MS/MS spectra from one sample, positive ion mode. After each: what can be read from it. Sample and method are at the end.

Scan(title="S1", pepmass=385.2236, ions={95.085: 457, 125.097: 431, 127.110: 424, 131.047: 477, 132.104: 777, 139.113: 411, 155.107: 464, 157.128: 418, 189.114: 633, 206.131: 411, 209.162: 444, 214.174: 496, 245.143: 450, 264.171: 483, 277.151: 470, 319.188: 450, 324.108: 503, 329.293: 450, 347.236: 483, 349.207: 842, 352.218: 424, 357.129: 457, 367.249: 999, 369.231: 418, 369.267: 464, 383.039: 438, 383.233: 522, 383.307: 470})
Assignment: Tentative composition C21H29N4O3+. This scan alone may not settle the call. (p = 0.71). Retention time: 267 s.
Chance of each structure for C21H28N4O3 [M+H]+: 0.24 N-(2-adamantyl)-3-nitro-4-piperazin-1-ylbenzamide, O=C(NC1C2CC3CC(C2)CC1C3)c1ccc(N2CCNCC2)c([N+](=O)[O-])c1 | 0.76 something else

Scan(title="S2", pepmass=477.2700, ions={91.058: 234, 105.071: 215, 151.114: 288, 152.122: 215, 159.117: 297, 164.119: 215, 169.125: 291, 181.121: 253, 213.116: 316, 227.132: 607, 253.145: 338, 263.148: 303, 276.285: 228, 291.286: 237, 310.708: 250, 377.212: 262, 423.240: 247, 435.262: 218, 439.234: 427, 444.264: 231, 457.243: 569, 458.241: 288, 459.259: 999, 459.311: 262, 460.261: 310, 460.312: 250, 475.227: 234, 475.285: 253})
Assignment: Neutral losses: H2O to 459.259, C2H2O to 435.262, 3 H2O to 423.240. Low-mass fragments fit 105.071 C8H9+. Retention time: 254 s.

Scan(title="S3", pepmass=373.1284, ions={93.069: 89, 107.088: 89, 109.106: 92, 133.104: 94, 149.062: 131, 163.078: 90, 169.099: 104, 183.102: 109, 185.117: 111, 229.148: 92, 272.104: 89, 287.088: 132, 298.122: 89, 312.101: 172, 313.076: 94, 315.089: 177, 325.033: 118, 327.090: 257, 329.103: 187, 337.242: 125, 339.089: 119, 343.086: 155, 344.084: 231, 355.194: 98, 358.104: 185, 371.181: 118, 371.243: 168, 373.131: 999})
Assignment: Tentative composition C20H21O7+. This scan alone may not settle the call. Retention time: 270 s.

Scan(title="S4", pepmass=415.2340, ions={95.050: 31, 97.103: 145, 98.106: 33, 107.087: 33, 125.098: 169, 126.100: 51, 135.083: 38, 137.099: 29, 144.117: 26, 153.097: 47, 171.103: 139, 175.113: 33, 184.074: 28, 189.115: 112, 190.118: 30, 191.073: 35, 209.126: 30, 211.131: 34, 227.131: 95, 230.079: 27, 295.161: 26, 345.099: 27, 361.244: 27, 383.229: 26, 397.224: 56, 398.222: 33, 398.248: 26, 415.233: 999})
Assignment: Neutral losses: H2O to 397.224. Low-mass fragments fit 137.099 C9H13O+, 107.087 C8H11+, 97.103 C7H13+. Retention time: 258 s.

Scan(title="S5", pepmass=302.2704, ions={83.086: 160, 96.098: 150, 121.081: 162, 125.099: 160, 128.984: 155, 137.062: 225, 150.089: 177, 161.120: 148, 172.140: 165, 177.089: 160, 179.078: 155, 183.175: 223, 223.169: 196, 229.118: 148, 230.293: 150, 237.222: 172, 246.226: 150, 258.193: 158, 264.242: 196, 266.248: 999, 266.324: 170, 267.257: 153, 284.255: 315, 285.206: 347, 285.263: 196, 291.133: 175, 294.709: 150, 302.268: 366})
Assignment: Tentative composition C17H36NO3+. Some main peaks are unassigned, so the spectrum may be mixed. Retention time: 275 s.

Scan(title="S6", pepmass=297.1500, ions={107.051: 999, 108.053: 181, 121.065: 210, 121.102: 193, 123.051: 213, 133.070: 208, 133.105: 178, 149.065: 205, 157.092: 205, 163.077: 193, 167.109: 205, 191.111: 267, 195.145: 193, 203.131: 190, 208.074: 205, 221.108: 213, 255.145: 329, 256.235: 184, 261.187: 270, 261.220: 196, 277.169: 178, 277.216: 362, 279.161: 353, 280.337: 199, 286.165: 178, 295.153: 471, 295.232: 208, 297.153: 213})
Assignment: Tentative composition C19H21O3+. Some main peaks are unassigned, so the spectrum may be mixed. Retention time: 266 s.

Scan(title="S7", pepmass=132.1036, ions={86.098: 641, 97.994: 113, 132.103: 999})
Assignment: [M+H]+ of C6H13NO2; a weak lead is Leucine, CC(C)CC(N)C(=O)O or something close to it. Likely class: Carboxylic acids and derivatives. This scan alone may not settle the call. (p = 0.54). Retention time: 272 s.
Chance of each structure for C6H13NO2 [M+H]+: 0.54 Leucine, CC(C)CC(N)C(=O)O | 0.07 Isoleucine, CCC(C)C(N)C(=O)O | 0.39 something else

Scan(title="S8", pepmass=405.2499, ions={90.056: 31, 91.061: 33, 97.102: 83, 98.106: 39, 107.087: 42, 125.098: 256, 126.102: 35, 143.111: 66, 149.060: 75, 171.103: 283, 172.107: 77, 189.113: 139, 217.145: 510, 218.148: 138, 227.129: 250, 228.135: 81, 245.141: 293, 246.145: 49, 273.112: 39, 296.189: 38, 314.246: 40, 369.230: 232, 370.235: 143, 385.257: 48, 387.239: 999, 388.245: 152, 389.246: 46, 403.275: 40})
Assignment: Tentative composition C20H37O8+. Retention time: 251 s.

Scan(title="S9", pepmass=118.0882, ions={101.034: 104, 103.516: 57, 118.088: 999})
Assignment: Tentative composition C5H12NO2+. Possibly formed in the source. Retention time: 264 s.

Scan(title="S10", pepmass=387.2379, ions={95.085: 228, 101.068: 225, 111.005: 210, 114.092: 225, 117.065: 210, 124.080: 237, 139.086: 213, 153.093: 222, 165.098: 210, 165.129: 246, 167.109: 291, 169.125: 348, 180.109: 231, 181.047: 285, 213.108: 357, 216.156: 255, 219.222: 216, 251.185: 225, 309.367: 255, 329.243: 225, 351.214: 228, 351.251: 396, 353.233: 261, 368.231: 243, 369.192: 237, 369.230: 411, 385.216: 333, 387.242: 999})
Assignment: Tentative composition C20H35O7+. This ion alone may not settle the call. Retention time: 254 s.

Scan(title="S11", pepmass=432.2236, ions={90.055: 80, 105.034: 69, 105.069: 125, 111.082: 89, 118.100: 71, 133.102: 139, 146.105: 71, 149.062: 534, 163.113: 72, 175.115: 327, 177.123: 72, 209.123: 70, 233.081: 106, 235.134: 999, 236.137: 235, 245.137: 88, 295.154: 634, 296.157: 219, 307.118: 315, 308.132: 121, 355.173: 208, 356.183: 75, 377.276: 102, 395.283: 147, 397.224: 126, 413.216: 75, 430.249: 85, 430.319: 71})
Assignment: Tentative composition C20H34NO9+. This ion alone may not settle the call. (p = 0.68). Retention time: 255 s.

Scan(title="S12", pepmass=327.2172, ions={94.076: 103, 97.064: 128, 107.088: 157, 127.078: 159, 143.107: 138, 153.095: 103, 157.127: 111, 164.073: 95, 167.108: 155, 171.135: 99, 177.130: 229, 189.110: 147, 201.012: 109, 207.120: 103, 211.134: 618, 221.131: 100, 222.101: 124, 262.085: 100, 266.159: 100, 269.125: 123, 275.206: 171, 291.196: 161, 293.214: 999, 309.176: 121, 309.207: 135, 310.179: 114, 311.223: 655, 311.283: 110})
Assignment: Tentative composition C18H31O5+. Retention time: 264 s.

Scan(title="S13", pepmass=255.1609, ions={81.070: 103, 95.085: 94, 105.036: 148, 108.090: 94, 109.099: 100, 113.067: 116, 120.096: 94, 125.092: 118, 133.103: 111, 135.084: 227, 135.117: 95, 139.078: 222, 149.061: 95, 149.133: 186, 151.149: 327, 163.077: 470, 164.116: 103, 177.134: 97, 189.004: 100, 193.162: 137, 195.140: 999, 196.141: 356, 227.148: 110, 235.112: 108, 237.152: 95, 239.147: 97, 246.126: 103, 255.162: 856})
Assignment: Tentative composition C14H23O4+. (p = 0.59). Retention time: 267 s.

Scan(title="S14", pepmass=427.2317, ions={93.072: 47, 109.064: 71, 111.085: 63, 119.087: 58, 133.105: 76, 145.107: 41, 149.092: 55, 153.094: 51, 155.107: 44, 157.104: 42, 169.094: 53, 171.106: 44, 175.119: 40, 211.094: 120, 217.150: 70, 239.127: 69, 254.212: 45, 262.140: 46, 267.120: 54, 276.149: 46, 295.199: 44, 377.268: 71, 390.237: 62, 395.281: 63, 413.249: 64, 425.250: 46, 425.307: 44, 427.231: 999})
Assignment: Composition C20H36NaO8+; not identified further. This ion alone may not settle the call. Retention time: 249 s.

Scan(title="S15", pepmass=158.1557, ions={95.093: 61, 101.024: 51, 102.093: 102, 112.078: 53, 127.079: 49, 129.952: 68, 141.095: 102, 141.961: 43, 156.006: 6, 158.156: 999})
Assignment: Neutral losses: C4H8 to 102.093. Retention time: 261 s.

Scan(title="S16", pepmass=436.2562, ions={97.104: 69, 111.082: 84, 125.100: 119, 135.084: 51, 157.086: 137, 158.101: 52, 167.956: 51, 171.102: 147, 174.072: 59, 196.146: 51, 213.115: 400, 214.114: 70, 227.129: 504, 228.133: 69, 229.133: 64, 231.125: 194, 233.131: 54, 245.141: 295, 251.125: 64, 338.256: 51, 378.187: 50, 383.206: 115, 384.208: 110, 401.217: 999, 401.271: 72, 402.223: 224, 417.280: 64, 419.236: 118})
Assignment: Tentative composition C20H38NO9+. Retention time: 248 s.

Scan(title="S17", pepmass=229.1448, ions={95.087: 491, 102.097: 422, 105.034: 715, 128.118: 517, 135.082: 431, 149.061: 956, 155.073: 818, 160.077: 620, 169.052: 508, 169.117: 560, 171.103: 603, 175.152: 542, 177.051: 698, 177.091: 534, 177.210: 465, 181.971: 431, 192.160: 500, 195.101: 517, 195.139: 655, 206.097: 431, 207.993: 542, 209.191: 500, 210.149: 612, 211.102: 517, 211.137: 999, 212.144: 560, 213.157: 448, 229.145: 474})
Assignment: Tentative composition C12H21O4+. Some main peaks are unassigned, so the spectrum may be mixed. Retention time: 265 s.

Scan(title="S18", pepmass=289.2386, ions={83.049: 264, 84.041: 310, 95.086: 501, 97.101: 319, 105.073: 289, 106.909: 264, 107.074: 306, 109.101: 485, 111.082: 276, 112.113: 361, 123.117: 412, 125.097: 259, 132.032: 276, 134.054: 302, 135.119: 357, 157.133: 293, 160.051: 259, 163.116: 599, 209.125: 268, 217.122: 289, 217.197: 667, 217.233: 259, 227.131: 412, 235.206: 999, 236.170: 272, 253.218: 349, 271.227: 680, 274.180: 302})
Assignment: Tentative composition C16H33O4+. Some main peaks are unassigned, so the spectrum may be mixed. Retention time: 265 s.

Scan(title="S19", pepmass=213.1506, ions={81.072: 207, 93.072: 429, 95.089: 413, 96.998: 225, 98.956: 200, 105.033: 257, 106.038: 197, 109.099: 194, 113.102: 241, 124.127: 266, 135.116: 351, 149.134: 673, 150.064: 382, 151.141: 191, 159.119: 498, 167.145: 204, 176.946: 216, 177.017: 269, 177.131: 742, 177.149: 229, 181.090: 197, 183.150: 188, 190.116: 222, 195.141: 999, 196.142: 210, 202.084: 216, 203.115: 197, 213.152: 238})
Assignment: Composition C12H21O3+; not identified further. Retention time: 253 s.

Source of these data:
Source: Homo sapiens
Acquired on: maXis
Preparation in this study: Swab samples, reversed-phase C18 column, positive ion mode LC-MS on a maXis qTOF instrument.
Material: skin swab, head
Method: C18 column, positive mode, maXis
Data set: Surferbiome Morocco
Accession: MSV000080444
